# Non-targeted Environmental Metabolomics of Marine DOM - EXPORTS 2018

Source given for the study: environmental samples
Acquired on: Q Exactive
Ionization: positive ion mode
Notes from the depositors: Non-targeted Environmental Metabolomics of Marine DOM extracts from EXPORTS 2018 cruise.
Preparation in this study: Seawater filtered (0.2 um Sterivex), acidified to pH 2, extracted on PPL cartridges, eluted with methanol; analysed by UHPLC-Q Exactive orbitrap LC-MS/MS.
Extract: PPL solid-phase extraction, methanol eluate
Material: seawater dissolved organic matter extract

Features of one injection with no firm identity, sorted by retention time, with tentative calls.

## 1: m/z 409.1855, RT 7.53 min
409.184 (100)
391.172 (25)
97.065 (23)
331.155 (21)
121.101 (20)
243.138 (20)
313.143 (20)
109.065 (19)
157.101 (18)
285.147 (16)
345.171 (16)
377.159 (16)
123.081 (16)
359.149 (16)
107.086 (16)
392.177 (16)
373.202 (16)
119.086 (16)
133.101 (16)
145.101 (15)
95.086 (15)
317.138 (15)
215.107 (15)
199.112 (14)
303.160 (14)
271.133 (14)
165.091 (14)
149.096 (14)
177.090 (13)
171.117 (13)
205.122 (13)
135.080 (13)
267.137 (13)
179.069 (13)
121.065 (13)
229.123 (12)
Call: Ion formula probably C21H29O8+. Confidence 0.71.
Fragment ions: 95.086 C7H11+; 97.065 C6H9O+; 107.086 C8H11+; 109.065 C7H9O+; 119.086 C9H11+; 121.065 C8H9O+; 121.101 C9H13+; 133.101 C10H13+; 135.080 C9H11O+; 145.101 C11H13+; 149.096 C10H13O+; 157.101 C12H13+; 165.091 C10H13O2+; 171.117 C13H15+; 199.112 C14H15O+; 205.122 C13H17O2+; 215.107 C14H15O2+; 229.123 C15H17O2+; 243.138 C16H19O2+; 267.137 C18H19O2+; 271.133 C17H19O3+; 303.160 C18H23O4+; 313.143 C19H21O4+ (C2H8O4 lost); 317.138 C18H21O5+ (C3H8O3 lost); 331.155 C19H23O5+ (C2H6O3 lost); 345.171 C20H25O5+ (CH2O2 + H2O lost); 359.149 C20H23O6+ (CH6O2 lost); 377.159 C20H25O7+ (CH4O lost); 409.184 precursor

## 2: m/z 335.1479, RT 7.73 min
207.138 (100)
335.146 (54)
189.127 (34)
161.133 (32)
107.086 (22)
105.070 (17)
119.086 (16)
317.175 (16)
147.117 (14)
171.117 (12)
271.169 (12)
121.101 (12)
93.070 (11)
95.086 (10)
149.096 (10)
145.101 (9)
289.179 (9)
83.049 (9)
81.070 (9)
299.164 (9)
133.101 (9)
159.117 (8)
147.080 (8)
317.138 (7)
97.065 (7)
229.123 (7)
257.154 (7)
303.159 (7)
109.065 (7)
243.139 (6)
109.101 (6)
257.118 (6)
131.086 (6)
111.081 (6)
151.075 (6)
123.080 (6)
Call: Ion formula probably C16H24NaO6+. This ion alone may not settle the call. Confidence 0.74.
Fragment ions: 81.070 C6H9+; 83.049 C5H7O+; 93.070 C7H9+; 95.086 C7H11+; 97.065 C6H9O+; 105.070 C8H9+; 107.086 C8H11+; 109.065 C7H9O+; 109.101 C8H13+; 111.081 C7H11O+; 119.086 C9H11+; 121.101 C9H13+; 131.086 C10H11+; 133.101 C10H13+; 145.101 C11H13+; 147.080 C10H11O+; 147.117 C11H15+; 149.096 C10H13O+; 151.075 C9H11O2+; 159.117 C12H15+; 161.133 C12H17+; 171.117 C13H15+; 189.127 C13H17O+; 207.138 C13H19O2+; 229.123 C15H17O2+; 257.118 C16H17O3+ (H7NaO3 lost); 335.146 precursor

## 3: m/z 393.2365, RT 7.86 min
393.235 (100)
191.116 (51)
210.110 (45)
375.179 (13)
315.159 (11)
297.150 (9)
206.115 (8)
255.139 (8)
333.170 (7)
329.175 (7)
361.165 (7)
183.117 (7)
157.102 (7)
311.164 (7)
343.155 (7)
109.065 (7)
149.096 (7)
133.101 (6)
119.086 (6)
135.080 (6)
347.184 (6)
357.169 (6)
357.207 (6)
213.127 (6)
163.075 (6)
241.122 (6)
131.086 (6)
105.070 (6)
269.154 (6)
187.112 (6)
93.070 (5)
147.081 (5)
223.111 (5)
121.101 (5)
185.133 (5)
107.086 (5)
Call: Fragments with one fitting formula: 157.102 C12H13+, 149.096 C10H13O+, 135.080 C9H11O+, 133.101 C10H13+, 131.086 C10H11+, 121.101 C9H13+, 119.086 C9H11+, 109.065 C7H9O+, 107.086 C8H11+, 105.070 C8H9+, 93.070 C7H9+. No formula scored well. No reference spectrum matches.

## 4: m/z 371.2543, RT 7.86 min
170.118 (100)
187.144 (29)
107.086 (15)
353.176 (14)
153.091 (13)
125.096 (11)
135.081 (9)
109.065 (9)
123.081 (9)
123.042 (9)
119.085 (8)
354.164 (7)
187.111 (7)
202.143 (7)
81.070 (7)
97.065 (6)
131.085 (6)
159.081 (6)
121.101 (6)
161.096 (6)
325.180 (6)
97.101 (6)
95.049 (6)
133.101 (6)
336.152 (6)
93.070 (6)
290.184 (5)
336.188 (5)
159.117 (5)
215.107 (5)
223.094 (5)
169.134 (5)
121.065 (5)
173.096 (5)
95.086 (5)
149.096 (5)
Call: Ion formula probably C19H35N2O5+. Confidence 0.59.
Fragment ions: 81.070 C6H9+; 93.070 C7H9+; 95.049 C6H7O+; 95.086 C7H11+; 97.065 C6H9O+; 97.101 C7H13+; 107.086 C8H11+; 109.065 C7H9O+; 119.085 C9H11+; 121.065 C8H9O+; 121.101 C9H13+; 125.096 C8H13O+; 131.085 C10H11+; 133.101 C10H13+; 135.081 C9H11O+; 149.096 C10H13O+; 153.091 C9H13O2+; 159.081 C11H11O+; 159.117 C12H15+; 161.096 C11H13O+; 169.134 C9H17N2O+; 170.118 C9H16NO2+; 173.096 C12H13O+; 187.111 C13H15O+; 187.144 C9H19N2O2+; 202.143 C10H20NO3+

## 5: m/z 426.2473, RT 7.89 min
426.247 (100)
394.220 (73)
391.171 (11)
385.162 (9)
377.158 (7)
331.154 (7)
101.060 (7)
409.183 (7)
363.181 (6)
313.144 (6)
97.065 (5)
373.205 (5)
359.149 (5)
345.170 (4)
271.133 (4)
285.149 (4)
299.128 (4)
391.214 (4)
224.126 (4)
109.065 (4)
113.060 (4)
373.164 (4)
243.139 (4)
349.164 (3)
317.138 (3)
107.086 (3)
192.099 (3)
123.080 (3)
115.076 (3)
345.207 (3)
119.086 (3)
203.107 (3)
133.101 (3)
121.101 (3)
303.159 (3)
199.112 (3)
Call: Precursor loses CH4O to 394.220. Fragments with one fitting formula: 113.060 C6H9O2+, 109.065 C7H9O+, 101.060 C5H9O2+, 97.065 C6H9O+. No formula scored well. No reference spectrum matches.

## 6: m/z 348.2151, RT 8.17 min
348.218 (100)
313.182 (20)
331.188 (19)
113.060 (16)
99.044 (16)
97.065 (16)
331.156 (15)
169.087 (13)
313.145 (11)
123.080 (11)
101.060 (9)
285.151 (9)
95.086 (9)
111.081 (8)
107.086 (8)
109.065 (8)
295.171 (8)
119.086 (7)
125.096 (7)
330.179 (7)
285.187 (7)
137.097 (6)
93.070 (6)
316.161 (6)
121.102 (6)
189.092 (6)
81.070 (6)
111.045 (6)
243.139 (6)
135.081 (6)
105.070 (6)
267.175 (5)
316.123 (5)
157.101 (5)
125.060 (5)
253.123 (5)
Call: Precursor loses NH3 to 331.188. Fragments with one fitting formula: 157.101 C12H13+, 137.097 C9H13O+, 135.081 C9H11O+, 125.096 C8H13O+, 125.060 C7H9O2+, 119.086 C9H11+, 113.060 C6H9O2+, 111.081 C7H11O+, 109.065 C7H9O+, 107.086 C8H11+, 105.070 C8H9+, 101.060 C5H9O2+, 99.044 C5H7O2+, 97.065 C6H9O+, 95.086 C7H11+, 93.070 C7H9+, 81.070 C6H9+. No formula scored well. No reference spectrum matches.

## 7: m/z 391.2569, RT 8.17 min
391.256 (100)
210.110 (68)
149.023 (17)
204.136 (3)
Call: Ion formula probably C20H36N2NaO4+. Confidence 0.81.
Fragment ions: 149.023 C8H5O3+; 204.136 C11H19NNaO+; 210.110 C9H17NNaO3+; 391.256 precursor

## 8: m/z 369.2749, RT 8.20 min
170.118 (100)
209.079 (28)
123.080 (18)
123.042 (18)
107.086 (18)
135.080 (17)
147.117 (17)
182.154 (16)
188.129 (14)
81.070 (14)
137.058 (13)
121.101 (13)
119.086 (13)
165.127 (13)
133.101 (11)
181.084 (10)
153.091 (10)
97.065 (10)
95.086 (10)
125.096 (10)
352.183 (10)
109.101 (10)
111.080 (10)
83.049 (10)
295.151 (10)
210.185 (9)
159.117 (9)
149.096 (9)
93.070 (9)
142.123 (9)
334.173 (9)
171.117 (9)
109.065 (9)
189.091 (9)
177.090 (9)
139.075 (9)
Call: Ion formula probably C20H37N2O4+. Confidence 0.56.
Fragment ions: 81.070 C6H9+; 83.049 C5H7O+; 93.070 C7H9+; 95.086 C7H11+; 97.065 C6H9O+; 107.086 C8H11+; 109.065 C7H9O+; 109.101 C8H13+; 111.080 C7H11O+; 119.086 C9H11+; 121.101 C9H13+; 125.096 C8H13O+; 133.101 C10H13+; 135.080 C9H11O+; 139.075 C8H11O2+; 142.123 C8H16NO+; 147.117 C11H15+; 149.096 C10H13O+; 153.091 C9H13O2+; 159.117 C12H15+; 165.127 C11H17O+; 170.118 C9H16NO2+; 171.117 C13H15+; 182.154 C11H20NO+; 188.129 C9H18NO3+; 189.091 C12H13O2+; 210.185 C13H24NO+

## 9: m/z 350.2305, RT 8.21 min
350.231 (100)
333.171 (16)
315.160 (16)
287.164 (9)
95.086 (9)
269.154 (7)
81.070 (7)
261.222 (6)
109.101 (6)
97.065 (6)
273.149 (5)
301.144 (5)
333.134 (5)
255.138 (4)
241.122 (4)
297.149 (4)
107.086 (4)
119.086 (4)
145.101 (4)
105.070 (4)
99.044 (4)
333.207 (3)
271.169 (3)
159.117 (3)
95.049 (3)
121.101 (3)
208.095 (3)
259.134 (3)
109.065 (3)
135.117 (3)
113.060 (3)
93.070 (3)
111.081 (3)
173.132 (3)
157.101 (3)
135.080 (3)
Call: Ion formula C18H33NNaO4+; adduct and structure open. This ion alone may not settle the call. Confidence 0.96.
Fragment ions: 81.070 C6H9+; 93.070 C7H9+; 95.049 C6H7O+; 95.086 C7H11+; 97.065 C6H9O+; 99.044 C5H7O2+; 105.070 C8H9+; 107.086 C8H11+; 109.065 C7H9O+; 109.101 C8H13+; 111.081 C7H11O+; 113.060 C6H9O2+; 119.086 C9H11+; 121.101 C9H13+; 135.080 C9H11O+; 135.117 C10H15+; 145.101 C11H13+; 157.101 C12H13+; 159.117 C12H15+; 173.132 C13H17+; 208.095 C9H15NNaO3+; 261.222 C18H29O+ (H4NNaO3 lost); 350.231 precursor

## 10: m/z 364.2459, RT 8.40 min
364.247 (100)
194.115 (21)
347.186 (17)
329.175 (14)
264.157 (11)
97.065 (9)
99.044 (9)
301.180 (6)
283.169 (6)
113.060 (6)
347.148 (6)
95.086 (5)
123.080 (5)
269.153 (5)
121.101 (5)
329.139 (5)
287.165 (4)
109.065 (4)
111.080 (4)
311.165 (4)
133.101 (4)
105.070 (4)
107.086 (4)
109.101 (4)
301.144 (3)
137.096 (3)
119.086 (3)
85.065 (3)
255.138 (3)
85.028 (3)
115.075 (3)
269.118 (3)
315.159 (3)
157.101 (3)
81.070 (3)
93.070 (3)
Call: Ion formula probably C19H35NNaO4+. This ion alone may not settle the call. Confidence 0.61.
Fragment ions: 81.070 C6H9+; 85.028 C4H5O2+; 85.065 C5H9O+; 93.070 C7H9+; 95.086 C7H11+; 97.065 C6H9O+; 99.044 C5H7O2+; 105.070 C8H9+; 107.086 C8H11+; 109.065 C7H9O+; 109.101 C8H13+; 111.080 C7H11O+; 113.060 C6H9O2+; 115.075 C6H11O2+; 119.086 C9H11+; 121.101 C9H13+; 133.101 C10H13+; 137.096 C9H13O+; 157.101 C12H13+; 194.115 C9H17NNaO2+; 264.157 C13H23NNaO3+; 364.247 precursor

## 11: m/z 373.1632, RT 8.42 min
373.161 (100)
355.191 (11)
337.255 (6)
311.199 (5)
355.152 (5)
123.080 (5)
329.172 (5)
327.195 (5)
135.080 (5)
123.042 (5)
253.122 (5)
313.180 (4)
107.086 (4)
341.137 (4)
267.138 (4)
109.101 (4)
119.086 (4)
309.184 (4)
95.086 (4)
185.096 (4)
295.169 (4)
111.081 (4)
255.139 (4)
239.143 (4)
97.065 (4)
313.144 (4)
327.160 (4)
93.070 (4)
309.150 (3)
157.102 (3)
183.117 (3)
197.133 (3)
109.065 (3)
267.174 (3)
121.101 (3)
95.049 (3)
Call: Ion formula probably C19H26NaO6+. This ion alone may not settle the call. Confidence 0.70.
Fragment ions: 93.070 C7H9+; 95.049 C6H7O+; 95.086 C7H11+; 97.065 C6H9O+; 107.086 C8H11+; 109.065 C7H9O+; 109.101 C8H13+; 111.081 C7H11O+; 119.086 C9H11+; 121.101 C9H13+; 123.042 C5H8NaO2+; 135.080 C9H11O+; 157.102 C12H13+; 183.117 C14H15+; 185.096 C13H13O+; 197.133 C15H17+; 239.143 C17H19O+; 253.122 C17H17O2+; 255.139 C17H19O2+; 267.138 C18H19O2+; 313.144 C19H21O4+ (H5NaO2 lost); 329.172 C18H26NaO4+ (CO2 lost); 341.137 C18H22NaO5+ (CH4O lost); 355.152 C19H24NaO5+ (H2O lost); 373.161 precursor

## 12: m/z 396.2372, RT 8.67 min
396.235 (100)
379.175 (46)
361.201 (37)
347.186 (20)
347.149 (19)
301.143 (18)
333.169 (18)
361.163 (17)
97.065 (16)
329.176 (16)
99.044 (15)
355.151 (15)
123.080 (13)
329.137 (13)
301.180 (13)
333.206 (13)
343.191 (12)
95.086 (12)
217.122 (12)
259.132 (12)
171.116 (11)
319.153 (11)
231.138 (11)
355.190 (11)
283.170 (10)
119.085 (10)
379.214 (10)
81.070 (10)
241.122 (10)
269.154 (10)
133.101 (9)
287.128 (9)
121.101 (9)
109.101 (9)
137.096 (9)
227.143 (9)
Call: Precursor loses H2O + NH3 to 361.201. Fragments with one fitting formula: 137.096 C9H13O+, 133.101 C10H13+, 121.101 C9H13+, 119.085 C9H11+, 109.101 C8H13+, 99.044 C5H7O2+, 97.065 C6H9O+, 95.086 C7H11+, 81.070 C6H9+. No formula scored well. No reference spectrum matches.

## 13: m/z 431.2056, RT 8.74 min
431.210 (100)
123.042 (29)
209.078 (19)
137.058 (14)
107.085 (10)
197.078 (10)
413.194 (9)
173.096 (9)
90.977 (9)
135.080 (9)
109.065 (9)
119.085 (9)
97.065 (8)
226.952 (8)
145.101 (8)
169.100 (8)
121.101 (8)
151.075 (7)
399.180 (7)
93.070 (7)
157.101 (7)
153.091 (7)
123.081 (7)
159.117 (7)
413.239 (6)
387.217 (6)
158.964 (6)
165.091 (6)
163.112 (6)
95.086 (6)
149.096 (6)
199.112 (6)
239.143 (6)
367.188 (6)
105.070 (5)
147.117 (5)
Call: Precursor loses H2O to 413.194, CH4O to 399.180, CO2 to 387.217. Fragments with one fitting formula: 163.112 C11H15O+, 159.117 C12H15+, 157.101 C12H13+, 149.096 C10H13O+, 147.117 C11H15+, 145.101 C11H13+, 135.080 C9H11O+, 121.101 C9H13+, 119.085 C9H11+, 109.065 C7H9O+, 107.085 C8H11+, 105.070 C8H9+, 97.065 C6H9O+, 95.086 C7H11+, 93.070 C7H9+. No formula scored well. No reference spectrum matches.

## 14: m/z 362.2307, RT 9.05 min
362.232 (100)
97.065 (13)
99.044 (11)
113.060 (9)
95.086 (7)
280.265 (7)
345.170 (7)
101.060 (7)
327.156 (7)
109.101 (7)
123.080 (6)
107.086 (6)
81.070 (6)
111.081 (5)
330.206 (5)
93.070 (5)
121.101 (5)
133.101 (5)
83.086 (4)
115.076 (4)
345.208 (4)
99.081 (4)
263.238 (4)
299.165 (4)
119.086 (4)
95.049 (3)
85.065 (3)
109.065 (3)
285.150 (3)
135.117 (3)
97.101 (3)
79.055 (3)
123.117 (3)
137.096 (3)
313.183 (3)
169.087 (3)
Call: Ion formula probably C19H33NNaO4+. This ion alone may not settle the call. Confidence 0.88.
Fragment ions: 79.055 C6H7+; 81.070 C6H9+; 83.086 C6H11+; 85.065 C5H9O+; 93.070 C7H9+; 95.049 C6H7O+; 95.086 C7H11+; 97.065 C6H9O+; 97.101 C7H13+; 99.044 C5H7O2+; 99.081 C6H11O+; 101.060 C5H9O2+; 107.086 C8H11+; 109.065 C7H9O+; 109.101 C8H13+; 111.081 C7H11O+; 113.060 C6H9O2+; 115.076 C6H11O2+; 119.086 C9H11+; 121.101 C9H13+; 123.117 C9H15+; 133.101 C10H13+; 135.117 C10H15+; 137.096 C9H13O+; 169.087 C9H13O3+; 263.238 C18H31O+ (CH2NNaO3 lost); 362.232 precursor

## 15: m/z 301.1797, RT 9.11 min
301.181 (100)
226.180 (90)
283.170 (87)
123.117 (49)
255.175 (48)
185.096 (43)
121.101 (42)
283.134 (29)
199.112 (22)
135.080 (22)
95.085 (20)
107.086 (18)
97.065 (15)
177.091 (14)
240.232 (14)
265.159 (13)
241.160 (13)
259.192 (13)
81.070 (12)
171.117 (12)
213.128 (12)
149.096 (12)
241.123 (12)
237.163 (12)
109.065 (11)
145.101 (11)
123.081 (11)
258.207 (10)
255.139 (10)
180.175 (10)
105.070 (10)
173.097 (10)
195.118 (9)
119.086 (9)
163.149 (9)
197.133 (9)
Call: Ion formula C19H25O3+; adduct and structure open. Confidence 1.00.
Fragment ions: 81.070 C6H9+; 95.085 C7H11+; 97.065 C6H9O+; 105.070 C8H9+; 107.086 C8H11+; 109.065 C7H9O+; 119.086 C9H11+; 121.101 C9H13+; 123.117 C9H15+; 135.080 C9H11O+; 145.101 C11H13+; 149.096 C10H13O+; 163.149 C12H19+; 171.117 C13H15+; 173.097 C12H13O+; 177.091 C11H13O2+; 185.096 C13H13O+; 195.118 C15H15+; 197.133 C15H17+; 199.112 C14H15O+; 213.128 C15H17O+ (C4H8O2 lost); 237.163 C18H21+ (CH2O2 + H2O lost); 241.123 C16H17O2+ (C3H8O lost); 241.160 C17H21O+ (C2H4O2 lost); 255.139 C17H19O2+ (C2H6O lost); 255.175 C18H23O+ (CH2O2 lost); 265.159 C19H21O+ (2 H2O lost); 283.170 C19H23O2+ (H2O lost); 301.181 precursor

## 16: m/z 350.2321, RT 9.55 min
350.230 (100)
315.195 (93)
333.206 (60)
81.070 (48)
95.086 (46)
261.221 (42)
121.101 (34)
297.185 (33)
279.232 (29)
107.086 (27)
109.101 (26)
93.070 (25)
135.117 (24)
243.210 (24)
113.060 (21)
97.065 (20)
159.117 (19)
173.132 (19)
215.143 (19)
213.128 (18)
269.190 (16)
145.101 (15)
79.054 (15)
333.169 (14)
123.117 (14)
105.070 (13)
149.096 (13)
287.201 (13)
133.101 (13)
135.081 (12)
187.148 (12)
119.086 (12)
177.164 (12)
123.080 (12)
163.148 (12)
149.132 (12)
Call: Precursor loses NH3 to 333.206, H2O + NH3 to 315.195. Tentative formulas, best first: C20H32NO4+, score 0.86. Top candidate: [M+NH4]+ of C20H28O4. If C20H32NO4+: fragment formulas: 333.206 C20H29O4+, 315.195 C20H27O3+, 297.185 C20H25O2+, 287.201 C19H27O2+, 279.232 C18H31O2+, 269.190 C19H25O+, 261.221 C18H29O+, 243.210 C18H27+, 215.143 C15H19O+, 187.148 C14H19+, 177.164 C13H21+, 173.132 C13H17+, 163.148 C12H19+, 159.117 C12H15+, 149.132 C11H17+, 149.096 C10H13O+, 145.101 C11H13+, 135.117 C10H15+, 135.081 C9H11O+, 133.101 C10H13+, 123.117 C9H15+, 121.101 C9H13+, 119.086 C9H11+, 113.060 C6H9O2+, 109.101 C8H13+, 107.086 C8H11+, 105.070 C8H9+, 97.065 C6H9O+, 95.086 C7H11+, 93.070 C7H9+, 81.070 C6H9+, 79.054 C6H7+. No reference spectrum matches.
